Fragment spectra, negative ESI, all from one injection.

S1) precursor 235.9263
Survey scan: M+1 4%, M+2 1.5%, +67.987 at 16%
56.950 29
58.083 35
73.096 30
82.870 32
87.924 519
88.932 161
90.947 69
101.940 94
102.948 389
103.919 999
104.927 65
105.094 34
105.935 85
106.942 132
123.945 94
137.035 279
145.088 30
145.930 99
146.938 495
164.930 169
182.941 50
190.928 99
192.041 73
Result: Likely inorganic or metal-containing ion. Eluted at 409 s.

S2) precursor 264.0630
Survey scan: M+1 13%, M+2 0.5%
68.090 13
69.033 17
76.042 11
83.036 29
92.026 24
99.932 12
110.047 13
122.024 160 C6H4NO2-
131.061 27
136.027 30
137.035 165 C6H5N2O2-
150.019 61 C7H4NO3-
152.046 305 C6H6N3O2-
153.820 14
159.055 30
161.035 62 C8H5N2O2-
166.014 17
175.050 31
177.066 84 C9H9N2O2- (loss of C2HNO3)
178.025 108 C7H4N3O3- (loss of C4H6O2)
220.073 999 C10H10N3O3- (loss of CO2)
264.063 221 C11H10N3O5- precursor
Result: C11H10N3O5-; most likely C11H11N3O5 as [M-H]-. No structure assigned. Eluted at 388 s.

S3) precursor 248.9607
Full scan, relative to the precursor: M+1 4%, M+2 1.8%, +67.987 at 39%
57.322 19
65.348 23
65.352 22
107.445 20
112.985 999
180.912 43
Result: Likely inorganic or metal-containing ion. A better scan would help confirm this. Eluted at 404 s.

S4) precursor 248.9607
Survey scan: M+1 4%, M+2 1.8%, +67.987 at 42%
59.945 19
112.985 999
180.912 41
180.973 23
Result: Likely inorganic or metal-containing ion. A better scan would help confirm this. Eluted at 424 s.

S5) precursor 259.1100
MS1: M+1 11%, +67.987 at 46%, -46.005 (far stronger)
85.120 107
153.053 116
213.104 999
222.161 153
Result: Best ion formula, uncertain: C12H20O4P-. Eluted at 413 s.

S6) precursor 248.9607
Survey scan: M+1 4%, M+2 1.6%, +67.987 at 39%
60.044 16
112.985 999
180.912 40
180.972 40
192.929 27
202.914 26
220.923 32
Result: Likely inorganic or metal-containing ion. A better scan would help confirm this. Eluted at 362 s.

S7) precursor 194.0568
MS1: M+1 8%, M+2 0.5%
92.026 20 C4H2N3-
106.029 20 C6H4NO- (loss of C2H4N2O2)
107.036 15
119.032 9
120.139 8
122.024 108 C6H4NO2- (loss of C2H4N2O)
129.154 9
137.035 229 C6H5N2O2- (loss of C2H3NO)
147.055 19
150.019 80 C7H4NO3- (loss of CH4N2)
151.050 230 C7H7N2O2- (loss of HNCO)
152.046 450 C6H6N3O2- (loss of C2H2O)
176.046 45 C8H6N3O2- (loss of H2O)
178.025 90 C7H4N3O3- (loss of CH4)
194.057 999 C8H8N3O3- precursor
Result: Tentatively N'-(4-nitrophenyl)acetohydrazide, CC(=O)NNc1ccc([N+](=O)[O-])cc1 or a related isomer (C8H9N3O3, [M-H]-). Eluted at 350 s.
Chance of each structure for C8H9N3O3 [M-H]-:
  N'-(4-nitrophenyl)acetohydrazide, CC(=O)NNc1ccc([N+](=O)[O-])cc1: 0.33
  none of these: 0.67

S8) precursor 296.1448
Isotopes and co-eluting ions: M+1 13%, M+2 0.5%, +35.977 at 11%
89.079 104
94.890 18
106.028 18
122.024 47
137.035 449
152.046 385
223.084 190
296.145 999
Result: Unassigned. Eluted at 443 s.

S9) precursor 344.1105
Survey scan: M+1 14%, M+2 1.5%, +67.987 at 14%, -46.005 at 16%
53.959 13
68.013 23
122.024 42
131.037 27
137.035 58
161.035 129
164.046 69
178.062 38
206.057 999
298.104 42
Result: Candidate ion formulas, none certain: C14H22N3O3S2- (85% of fragment height). Under C14H22N3O3S2-: main product ions: 298.104 C13H20N3OS2-, 206.057 C9H8N3O3-, 164.046 C7H6N3O2-, 161.035 C8H5N2O2-, 137.035 C6H5N2O2-, 122.024 C6H4NO2-. Eluted at 370 s.

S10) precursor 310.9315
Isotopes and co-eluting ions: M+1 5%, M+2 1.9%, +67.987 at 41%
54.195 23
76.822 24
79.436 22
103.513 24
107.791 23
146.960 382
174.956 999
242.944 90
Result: Likely inorganic or metal-containing ion. Eluted at 405 s.

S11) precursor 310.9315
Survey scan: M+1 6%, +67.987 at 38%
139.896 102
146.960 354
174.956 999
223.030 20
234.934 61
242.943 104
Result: Likely inorganic or metal-containing ion. Eluted at 415 s.

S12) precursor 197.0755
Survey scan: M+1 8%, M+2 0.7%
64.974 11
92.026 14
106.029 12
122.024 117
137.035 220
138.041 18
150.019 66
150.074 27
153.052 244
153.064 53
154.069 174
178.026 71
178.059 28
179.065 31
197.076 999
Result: Neutral losses: H2O to 179.065, HNCO to 154.069. Eluted at 348 s.

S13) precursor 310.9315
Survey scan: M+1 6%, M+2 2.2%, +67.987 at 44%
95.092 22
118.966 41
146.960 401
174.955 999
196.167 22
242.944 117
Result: Likely inorganic or metal-containing ion. Eluted at 353 s.

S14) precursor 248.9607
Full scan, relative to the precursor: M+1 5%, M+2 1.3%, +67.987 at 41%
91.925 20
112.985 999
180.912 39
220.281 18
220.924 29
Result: Likely inorganic or metal-containing ion. Eluted at 383 s.

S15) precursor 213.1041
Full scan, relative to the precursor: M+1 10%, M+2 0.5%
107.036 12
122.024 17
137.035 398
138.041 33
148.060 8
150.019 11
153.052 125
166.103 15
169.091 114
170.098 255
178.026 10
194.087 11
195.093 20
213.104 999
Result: Neutral losses: HNCO to 170.098. Eluted at 410 s.

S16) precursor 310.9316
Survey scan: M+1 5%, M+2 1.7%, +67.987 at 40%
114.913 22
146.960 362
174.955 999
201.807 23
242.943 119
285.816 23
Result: Likely inorganic or metal-containing ion. Eluted at 374 s.

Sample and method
Organism: Homo sapiens
Instrument: Thermo Q Exactive HF hybrid Orbitrap
Sample: clinical group: no peanut allergy; material: stool; method: reversed phase C18, negative mode, targeted PRM, derivatized SCFA; time: infancy; chromatography: Reversed phase; Acquity BEH C18 (150 x 2mm, 1.7um); treatment: control_infant
Dataset: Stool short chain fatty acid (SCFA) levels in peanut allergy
